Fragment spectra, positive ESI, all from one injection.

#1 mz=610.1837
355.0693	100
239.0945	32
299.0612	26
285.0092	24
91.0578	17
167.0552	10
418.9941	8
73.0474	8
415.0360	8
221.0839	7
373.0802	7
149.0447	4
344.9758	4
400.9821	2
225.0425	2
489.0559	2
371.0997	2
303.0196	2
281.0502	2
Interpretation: Likely siloxane background ion. It comes off at 478 s.

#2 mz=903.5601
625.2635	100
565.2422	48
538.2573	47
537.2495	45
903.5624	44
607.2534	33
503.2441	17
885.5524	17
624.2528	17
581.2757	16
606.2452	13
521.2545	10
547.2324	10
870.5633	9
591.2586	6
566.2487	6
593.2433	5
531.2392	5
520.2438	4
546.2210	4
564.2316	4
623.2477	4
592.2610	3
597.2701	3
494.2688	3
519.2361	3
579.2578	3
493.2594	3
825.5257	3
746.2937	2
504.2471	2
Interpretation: [M+H]+ of C55H74N4O7; a weak lead is C=Cc1c(C)c2cc3nc(c4c5nc(cc6[nH]c(cc1[nH]2)c(C)c6CC)C(C)=C5C(=O)OC4(O)C(=O)OC)C(CCC(=O)OCC=C(C)CCCC(C)CCCC(C)CCCC(C)C)C3C or something close to it. Class: Tetrapyrroles and derivatives. It comes off at 479 s.
Peak formulas, by exact mass: 520.2438 C29H34N3O6+; 537.2495 C32H33N4O4+; 565.2422 C33H33N4O5+; 581.2757 C34H37N4O5+; 591.2586 C35H35N4O5+; 606.2452 C35H34N4O6+•; 607.2534 C35H35N4O6+; 625.2635 C35H37N4O7+; 885.5524 C55H73N4O6+; 903.5624 C55H75N4O7+ (precursor)
Chance of each structure for C55H74N4O7 [M+H]+: C=Cc1c(C)c2cc3nc(c4c5nc(cc6[nH]c(cc1[nH]2)c(C)c6CC)C(C)=C5C(=O)OC4(O)C(=O)OC)C(CCC(=O)OCC=C(C)CCCC(C)CCCC(C)CCCC(C)C)C3C 62%; other 38%

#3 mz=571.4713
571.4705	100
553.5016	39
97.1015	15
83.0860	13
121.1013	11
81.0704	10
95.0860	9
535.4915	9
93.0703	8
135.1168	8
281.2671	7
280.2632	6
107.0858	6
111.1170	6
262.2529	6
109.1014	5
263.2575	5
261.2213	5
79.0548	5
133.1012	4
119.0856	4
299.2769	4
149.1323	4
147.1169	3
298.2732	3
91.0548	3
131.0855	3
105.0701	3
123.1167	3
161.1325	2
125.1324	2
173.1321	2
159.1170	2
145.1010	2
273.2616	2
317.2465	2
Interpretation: Best ion formula, uncertain: C37H63O4+. This ion alone may not settle the call. It comes off at 479 s.
Peak formulas, by exact mass: 79.0548 C6H7+; 81.0704 C6H9+; 83.0860 C6H11+; 91.0548 C7H7+; 93.0703 C7H9+; 95.0860 C7H11+; 97.1015 C7H13+; 105.0701 C8H9+; 107.0858 C8H11+; 109.1014 C8H13+; 111.1170 C8H15+; 119.0856 C9H11+; 121.1013 C9H13+; 123.1167 C9H15+; 125.1324 C9H17+; 131.0855 C10H11+; 133.1012 C10H13+; 135.1168 C10H15+; 145.1010 C11H13+; 147.1169 C11H15+; 149.1323 C11H17+; 159.1170 C12H15+; 161.1325 C12H17+; 173.1321 C13H17+; 261.2213 C18H29O+; 317.2465 C21H33O2+; 571.4705 C37H63O4+ (precursor)

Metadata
Organism: Paeonia
Instrument: Orbitrap Fusion
Setting: botanical garden, adult live plants
Material: stem
Data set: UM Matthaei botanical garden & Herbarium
Tags: Plant peptides
